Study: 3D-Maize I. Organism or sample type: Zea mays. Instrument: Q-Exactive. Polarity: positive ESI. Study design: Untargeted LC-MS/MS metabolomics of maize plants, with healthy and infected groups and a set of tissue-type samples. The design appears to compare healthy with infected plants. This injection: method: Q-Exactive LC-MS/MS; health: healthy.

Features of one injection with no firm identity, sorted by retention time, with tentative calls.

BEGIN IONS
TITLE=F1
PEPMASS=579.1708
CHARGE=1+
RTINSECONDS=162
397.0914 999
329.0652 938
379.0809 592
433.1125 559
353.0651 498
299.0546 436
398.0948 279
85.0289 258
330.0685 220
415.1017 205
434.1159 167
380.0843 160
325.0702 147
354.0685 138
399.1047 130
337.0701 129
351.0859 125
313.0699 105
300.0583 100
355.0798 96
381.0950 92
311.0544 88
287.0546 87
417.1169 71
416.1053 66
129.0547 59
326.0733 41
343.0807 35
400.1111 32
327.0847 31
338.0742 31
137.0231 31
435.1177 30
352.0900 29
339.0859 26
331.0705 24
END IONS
Mass differences fit C6H10O4 to 433.1125. [M+H]+ of C27H30O14; a weak lead is CC1OC(OC2C(c3c(O)cc4oc(-c5ccc(O)c(O)c5)cc(=O)c4c3O)OC(C)C(O)C2O)C(O)C(O)C1O or something close to it. Class: Flavonoids. Confidence 0.51.
Candidates for C27H30O14 [M+H]+, with the chance of each: CC1OC(OC2C(c3c(O)cc4oc(-c5ccc(O)c(O)c5)cc(=O)c4c3O)OC(C)C(O)C2O)C(O)C(O)C1O (0.10); other (0.90)

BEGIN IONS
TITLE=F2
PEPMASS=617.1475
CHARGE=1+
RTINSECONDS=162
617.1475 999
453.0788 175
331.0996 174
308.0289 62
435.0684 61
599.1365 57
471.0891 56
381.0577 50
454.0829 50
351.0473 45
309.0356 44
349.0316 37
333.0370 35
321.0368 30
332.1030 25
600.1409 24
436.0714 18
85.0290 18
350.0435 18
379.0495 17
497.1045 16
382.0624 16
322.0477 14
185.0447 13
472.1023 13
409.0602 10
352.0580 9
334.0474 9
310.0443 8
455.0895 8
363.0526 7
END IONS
Mass differences fit H2O to 599.1365, C6H10O4 to 471.0891. Fragment formulas: 599.1365 C27H28NaO14+, 471.0891 C21H20NaO11+, 453.0788 C21H18NaO10+, 435.0684 C21H16NaO9+, 381.0577 C18H14NaO8+, 331.0996 C12H20NaO9+. Likely 2''-O-rhamnosylisoorietin, CC1OC(OC2C(c3c(O)cc4oc(-c5ccc(O)c(O)c5)cc(=O)c4c3O)OC(CO)C(O)C2O)C(O)C(O)C1O or a close isomer (C27H30O15, [M+Na]+). Confidence 0.78.

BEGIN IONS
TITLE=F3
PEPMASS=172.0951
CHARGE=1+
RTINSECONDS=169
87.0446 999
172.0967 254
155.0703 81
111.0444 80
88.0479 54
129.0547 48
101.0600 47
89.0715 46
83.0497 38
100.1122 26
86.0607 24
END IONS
Best ion formula, uncertain: C8H14NO3+. Confidence 0.89.

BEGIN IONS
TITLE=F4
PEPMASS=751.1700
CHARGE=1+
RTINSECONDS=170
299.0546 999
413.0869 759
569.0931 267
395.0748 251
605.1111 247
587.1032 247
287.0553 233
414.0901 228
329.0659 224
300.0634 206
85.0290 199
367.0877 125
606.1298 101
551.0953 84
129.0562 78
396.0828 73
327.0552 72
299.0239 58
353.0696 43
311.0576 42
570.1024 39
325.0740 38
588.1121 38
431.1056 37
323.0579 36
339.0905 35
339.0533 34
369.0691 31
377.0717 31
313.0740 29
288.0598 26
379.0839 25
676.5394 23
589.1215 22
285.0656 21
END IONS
Mass differences fit C6H10O4 to 605.1111. Best ion formula, uncertain: C33H35O20+. This ion alone may not settle the call. Confidence 0.53.

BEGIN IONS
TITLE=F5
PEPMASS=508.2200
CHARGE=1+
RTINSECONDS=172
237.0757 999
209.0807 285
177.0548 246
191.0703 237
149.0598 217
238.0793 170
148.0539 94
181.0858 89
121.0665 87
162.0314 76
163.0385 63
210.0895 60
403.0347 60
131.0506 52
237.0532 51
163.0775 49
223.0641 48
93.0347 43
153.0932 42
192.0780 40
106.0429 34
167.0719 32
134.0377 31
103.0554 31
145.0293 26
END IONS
C25H34NO10+; most likely C25H30O10 as [M+NH4]+. No structure assigned. Confidence 0.81.

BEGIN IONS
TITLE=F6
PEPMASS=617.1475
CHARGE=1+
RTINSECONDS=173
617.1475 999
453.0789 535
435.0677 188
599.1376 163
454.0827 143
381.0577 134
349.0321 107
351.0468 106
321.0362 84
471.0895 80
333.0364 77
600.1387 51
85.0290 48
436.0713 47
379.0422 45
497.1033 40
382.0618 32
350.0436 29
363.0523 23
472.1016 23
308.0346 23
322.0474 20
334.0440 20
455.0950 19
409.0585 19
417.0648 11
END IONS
Mass differences fit H2O to 599.1376, C6H10O4 to 471.0895. Likely 2''-O-rhamnosylisoorietin, CC1OC(OC2C(c3c(O)cc4oc(-c5ccc(O)c(O)c5)cc(=O)c4c3O)OC(CO)C(O)C2O)C(O)C(O)C1O or a close isomer (C27H30O15, [M+Na]+). Confidence 0.85.
Candidates for C27H30O15 [M+Na]+, with the chance of each: 2''-O-rhamnosylisoorietin, CC1OC(OC2C(c3c(O)cc4oc(-c5ccc(O)c(O)c5)cc(=O)c4c3O)OC(CO)C(O)C2O)C(O)C(O)C1O (0.33); Orientin 2''-O-rhamnoside, CC1OC(OC2C(c3c(O)cc(O)c4c(=O)cc(-c5ccc(O)c(O)c5)oc34)OC(CO)C(O)C2O)C(O)C(O)C1O (0.04); other (0.63)

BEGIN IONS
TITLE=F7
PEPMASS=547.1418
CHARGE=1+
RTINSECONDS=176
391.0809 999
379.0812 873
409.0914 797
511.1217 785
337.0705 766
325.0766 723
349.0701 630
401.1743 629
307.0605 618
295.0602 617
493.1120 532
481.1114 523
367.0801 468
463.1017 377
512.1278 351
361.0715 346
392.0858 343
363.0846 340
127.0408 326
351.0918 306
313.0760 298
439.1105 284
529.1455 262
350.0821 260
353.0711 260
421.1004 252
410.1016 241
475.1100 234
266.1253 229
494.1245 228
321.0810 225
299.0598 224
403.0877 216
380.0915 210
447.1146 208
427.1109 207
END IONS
Mass differences fit 2 H2O to 511.1217, 3 H2O to 493.1120, C6H12O6 to 367.0801. Main product ions: 511.1217 C26H23O11+, 409.0914 C22H17O8+, 379.0812 C21H15O7+, 349.0701 C20H13O6+, 337.0705 C19H13O6+, 325.0766 C11H17O11+. Composition C26H27O13+; not identified further. Confidence 0.99.

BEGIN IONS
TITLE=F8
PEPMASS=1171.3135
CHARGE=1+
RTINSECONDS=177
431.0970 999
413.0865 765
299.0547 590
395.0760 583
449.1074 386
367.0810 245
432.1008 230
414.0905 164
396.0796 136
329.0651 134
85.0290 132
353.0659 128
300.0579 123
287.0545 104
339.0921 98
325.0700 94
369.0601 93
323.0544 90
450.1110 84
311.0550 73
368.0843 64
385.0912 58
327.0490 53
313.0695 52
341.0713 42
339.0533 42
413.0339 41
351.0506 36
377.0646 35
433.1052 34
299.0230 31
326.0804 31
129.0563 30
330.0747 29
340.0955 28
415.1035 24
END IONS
Best ion formula, uncertain: C54H59O29+. This ion alone may not settle the call. Confidence 0.82.

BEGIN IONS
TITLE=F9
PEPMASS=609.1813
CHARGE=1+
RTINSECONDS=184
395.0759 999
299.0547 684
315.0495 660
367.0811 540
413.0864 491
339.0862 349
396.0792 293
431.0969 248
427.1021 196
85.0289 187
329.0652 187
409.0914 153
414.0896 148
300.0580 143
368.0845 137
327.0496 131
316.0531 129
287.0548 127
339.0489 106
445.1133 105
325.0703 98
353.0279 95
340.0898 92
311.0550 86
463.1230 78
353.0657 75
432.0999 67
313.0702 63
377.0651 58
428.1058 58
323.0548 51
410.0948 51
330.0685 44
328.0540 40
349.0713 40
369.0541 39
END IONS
Composition C28H33O15+; not identified further. Class: Flavonoids. Confidence 0.99.

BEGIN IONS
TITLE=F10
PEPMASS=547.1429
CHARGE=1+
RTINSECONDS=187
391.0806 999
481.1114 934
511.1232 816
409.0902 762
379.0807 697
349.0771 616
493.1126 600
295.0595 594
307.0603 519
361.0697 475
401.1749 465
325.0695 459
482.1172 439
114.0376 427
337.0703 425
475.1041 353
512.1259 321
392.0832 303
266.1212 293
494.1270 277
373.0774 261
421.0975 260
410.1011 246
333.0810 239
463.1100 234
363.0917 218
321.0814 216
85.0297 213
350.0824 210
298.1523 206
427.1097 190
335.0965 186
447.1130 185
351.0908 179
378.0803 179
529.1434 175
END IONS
Mass differences fit 2 H2O to 511.1232, 3 H2O to 493.1126. Fragments: 511.1232 C26H23O11+, 481.1114 C25H21O10+, 409.0902 C22H17O8+, 379.0807 C21H15O7+. Composition C26H27O13+; not identified further. Class: Flavonoids. Confidence 1.00.

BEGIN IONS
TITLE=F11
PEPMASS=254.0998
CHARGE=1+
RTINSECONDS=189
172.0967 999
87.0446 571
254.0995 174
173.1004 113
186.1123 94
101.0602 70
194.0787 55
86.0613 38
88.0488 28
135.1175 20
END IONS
Fragment formulas: 172.0967 C8H14NO3+, 87.0446 C4H7O2+. [M+Na]+ of C10H17NO5; best candidate, uncertain: 2-[acetyl(2-acetyloxyethyl)amino]ethyl acetate, CC(=O)OCCN(CCOC(C)=O)C(C)=O. Class: Carboxylic acids and derivatives. Confidence 0.65.
Candidates for C10H17NO5 [M+Na]+, with the chance of each: 2-[acetyl(2-acetyloxyethyl)amino]ethyl acetate, CC(=O)OCCN(CCOC(C)=O)C(C)=O (0.65); other (0.35)

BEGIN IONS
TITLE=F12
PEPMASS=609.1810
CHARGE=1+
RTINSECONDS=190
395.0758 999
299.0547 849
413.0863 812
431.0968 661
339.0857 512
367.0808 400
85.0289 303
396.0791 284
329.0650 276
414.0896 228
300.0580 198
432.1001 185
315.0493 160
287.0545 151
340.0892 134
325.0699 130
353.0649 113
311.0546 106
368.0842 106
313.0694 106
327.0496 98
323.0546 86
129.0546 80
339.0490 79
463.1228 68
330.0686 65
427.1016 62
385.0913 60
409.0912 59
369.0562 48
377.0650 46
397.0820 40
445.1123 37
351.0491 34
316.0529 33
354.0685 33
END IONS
Main product ions: 413.0863 C21H17O9+, 299.0547 C16H11O6+. C28H33O15+; most likely C28H32O15 as [M+H]+. No structure assigned. Confidence 0.99.

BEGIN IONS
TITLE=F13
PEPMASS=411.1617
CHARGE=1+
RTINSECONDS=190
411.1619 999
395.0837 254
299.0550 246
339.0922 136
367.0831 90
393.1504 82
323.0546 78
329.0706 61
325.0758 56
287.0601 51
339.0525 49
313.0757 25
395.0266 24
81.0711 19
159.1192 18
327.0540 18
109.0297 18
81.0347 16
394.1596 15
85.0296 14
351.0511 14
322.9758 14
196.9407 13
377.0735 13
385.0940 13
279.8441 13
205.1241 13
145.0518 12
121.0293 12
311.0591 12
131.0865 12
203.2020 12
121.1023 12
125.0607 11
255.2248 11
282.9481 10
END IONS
Mass differences fit H2O to 393.1504. Composition C18H28NaO9+; not identified further. This ion alone may not settle the call.

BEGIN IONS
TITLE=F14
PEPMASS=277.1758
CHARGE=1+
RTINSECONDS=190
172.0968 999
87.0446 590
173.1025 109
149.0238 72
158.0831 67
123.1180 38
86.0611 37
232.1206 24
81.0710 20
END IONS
Best ion formula, uncertain: C12H25N2O5+. Confidence 0.90.

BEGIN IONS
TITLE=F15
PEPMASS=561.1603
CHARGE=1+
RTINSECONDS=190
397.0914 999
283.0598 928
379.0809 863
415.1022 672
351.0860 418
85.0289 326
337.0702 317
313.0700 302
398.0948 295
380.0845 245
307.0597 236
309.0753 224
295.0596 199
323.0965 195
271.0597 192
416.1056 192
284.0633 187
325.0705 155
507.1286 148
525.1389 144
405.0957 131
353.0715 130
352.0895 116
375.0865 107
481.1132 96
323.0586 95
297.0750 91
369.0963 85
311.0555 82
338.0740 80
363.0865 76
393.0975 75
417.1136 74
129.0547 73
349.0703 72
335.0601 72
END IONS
Mass differences fit 2 H2O to 525.1389, 3 H2O to 507.1286, C6H10O4 to 415.1022. Likely cassiaoccidentalin A, CC1OC(c2c(O)cc3oc(-c4ccc(O)cc4)cc(=O)c3c2O)C(OC2OC(C)C(O)C(O)C2O)C(=O)C1O or a close isomer (C27H28O13, [M+H]+). Class: Flavonoids. Confidence 0.72.

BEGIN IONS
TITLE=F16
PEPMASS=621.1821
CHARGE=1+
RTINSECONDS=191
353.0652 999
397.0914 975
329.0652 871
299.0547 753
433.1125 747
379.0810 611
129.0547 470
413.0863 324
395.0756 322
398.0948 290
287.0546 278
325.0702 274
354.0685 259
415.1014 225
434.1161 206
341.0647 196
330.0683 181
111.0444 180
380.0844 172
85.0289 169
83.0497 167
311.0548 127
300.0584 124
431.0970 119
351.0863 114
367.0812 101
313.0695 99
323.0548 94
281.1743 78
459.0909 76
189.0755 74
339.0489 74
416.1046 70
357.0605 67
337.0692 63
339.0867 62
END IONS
Peaks explained: 397.0914 C21H17O8+, 353.0652 C19H13O7+. [M+H]+ of C29H32O15; a weak lead is CC(=O)OC1C(OC2C(c3c(O)cc4oc(-c5ccc(O)cc5)cc(=O)c4c3O)OC(CO)C(O)C2O)OC(C)C(O)C1O or something close to it. Confidence 0.51.
